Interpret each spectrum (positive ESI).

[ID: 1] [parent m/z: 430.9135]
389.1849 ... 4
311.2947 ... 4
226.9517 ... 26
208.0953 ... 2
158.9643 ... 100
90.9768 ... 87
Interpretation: Probably not a sample metabolite as such: salt cluster ion, C6H6O12Na7+. RT 1439 s.

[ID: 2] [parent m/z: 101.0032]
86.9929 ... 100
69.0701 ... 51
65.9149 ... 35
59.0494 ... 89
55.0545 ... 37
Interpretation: Ion formula C2H6NaOS+; adduct and structure open. This ion alone may not settle the call. RT 1441 s.

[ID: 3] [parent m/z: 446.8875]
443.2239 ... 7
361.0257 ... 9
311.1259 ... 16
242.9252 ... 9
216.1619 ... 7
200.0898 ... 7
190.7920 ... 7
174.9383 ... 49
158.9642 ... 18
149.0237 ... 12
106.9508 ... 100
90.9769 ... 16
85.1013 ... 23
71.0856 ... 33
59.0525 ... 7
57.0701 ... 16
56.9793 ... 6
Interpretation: Reads as inorganic or metal-containing ion. RT 1442 s.

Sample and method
Acquired on: Q Exactive HF
Preparation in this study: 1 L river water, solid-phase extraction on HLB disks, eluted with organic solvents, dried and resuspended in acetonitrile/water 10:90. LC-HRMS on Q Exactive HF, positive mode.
Setting: river, Luxembourg monitoring
Material: river surface water
Extract: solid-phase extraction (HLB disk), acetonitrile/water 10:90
Method: LC-HRMS Q Exactive HF, positive mode
Title: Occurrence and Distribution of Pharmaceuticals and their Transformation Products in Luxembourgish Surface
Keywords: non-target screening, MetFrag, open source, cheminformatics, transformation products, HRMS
